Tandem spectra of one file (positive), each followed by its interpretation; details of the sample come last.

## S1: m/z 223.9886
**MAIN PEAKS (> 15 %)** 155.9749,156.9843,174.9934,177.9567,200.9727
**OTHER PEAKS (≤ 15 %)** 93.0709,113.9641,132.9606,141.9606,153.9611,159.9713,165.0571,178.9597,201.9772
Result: Reads as inorganic or metal-containing ion. Retention 0.1 min.

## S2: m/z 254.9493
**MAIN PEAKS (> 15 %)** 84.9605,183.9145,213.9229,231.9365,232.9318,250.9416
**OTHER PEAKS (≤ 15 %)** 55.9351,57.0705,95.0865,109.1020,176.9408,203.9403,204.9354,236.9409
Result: Reads as inorganic or metal-containing ion. Retention 0.1 min.

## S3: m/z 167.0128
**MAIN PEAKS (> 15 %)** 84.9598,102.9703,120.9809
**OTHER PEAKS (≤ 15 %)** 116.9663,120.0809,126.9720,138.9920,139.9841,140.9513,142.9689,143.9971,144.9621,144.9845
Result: Reads as inorganic or metal-containing ion. Retention 0.1 min.

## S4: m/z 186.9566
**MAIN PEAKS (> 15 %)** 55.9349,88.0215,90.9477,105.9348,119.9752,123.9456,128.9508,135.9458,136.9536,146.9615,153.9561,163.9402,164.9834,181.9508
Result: Reads as inorganic or metal-containing ion. Retention 0.2 min.

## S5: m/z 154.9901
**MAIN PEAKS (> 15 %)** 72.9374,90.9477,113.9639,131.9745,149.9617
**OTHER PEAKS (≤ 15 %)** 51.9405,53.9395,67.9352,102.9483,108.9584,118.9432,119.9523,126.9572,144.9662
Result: Reads as inorganic or metal-containing ion. Retention 0.2 min.

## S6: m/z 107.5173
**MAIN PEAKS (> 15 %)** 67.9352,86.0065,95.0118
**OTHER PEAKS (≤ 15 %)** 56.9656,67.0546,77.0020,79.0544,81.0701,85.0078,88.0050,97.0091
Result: Not annotated. Retention 0.2 min.

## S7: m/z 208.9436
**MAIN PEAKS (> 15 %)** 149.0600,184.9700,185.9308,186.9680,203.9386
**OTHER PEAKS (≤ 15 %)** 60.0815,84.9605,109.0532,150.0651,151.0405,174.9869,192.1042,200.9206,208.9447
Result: Reads as inorganic or metal-containing ion. Retention 0.2 min.

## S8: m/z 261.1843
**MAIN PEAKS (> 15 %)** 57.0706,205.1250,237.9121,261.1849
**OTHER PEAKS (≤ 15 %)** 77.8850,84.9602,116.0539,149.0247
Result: Best ion formula, uncertain: C17H25O2+. A better scan would help confirm this. Retention 0.2 min.

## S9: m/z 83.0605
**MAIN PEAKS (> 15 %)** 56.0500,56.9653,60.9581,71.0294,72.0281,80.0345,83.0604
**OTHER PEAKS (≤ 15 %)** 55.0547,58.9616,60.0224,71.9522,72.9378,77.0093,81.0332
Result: Composition C4H7N2+; not identified further. A better scan would help confirm this. Much of the strong signal is not assigned to this ion. Retention 0.2 min.

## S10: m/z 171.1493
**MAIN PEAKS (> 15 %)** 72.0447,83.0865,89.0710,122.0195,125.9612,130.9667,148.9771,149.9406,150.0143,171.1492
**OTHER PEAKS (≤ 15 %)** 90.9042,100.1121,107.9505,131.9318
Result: Best ion formula, uncertain: C9H19N2O+. A better scan would help confirm this. Much of the strong signal is not assigned to this ion. Retention 0.2 min.

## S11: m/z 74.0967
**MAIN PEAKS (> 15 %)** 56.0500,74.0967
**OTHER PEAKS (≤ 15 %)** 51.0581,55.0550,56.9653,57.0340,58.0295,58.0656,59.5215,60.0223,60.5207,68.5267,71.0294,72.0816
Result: Ion C4H12N+, likely [M+H]+ of C4H11N; structure open. Retention 0.3 min.

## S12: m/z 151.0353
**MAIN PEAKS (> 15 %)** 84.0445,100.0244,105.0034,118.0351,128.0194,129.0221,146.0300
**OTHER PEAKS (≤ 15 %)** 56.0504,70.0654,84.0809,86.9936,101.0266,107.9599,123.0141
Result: Reads as magnesium adduct ion (MgC5H7N2O2+). Retention 0.3 min.

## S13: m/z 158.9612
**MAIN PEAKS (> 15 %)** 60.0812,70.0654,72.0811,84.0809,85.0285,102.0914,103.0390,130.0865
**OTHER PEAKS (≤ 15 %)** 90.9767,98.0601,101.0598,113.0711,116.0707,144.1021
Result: Reads as iron adduct ion (FeC3H5NO3+). A better scan would help confirm this. Retention 0.3 min.

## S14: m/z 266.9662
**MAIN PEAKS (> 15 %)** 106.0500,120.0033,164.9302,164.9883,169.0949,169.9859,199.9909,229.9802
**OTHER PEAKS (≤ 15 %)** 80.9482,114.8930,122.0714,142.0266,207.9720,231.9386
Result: Best ion formula, uncertain: C3H9O10P2+. A better scan would help confirm this. Much of the strong signal is not assigned to this ion. Retention 0.3 min.

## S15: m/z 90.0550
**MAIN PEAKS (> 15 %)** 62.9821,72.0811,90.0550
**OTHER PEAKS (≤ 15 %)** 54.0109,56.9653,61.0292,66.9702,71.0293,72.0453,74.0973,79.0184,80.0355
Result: Composition C3H8NO2+; not identified further. May be an in-source fragment. Retention 0.3 min.

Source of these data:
Source: Mus musculus
Instrument: Q-Exactive
Preparation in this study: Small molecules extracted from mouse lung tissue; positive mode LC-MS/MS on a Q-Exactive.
Latitude and longitude as deposited: 32.84 N, 117.26 W
Medium: high-fat diet
Setting: On counter
Treatment: air control
Time: 6 weeks
Method: positive mode LC-MS/MS, Q-Exactive
Material: lung tissue
Genotype: LDLR knockout
Project: Mouse Lung Tissue Extract
MassIVE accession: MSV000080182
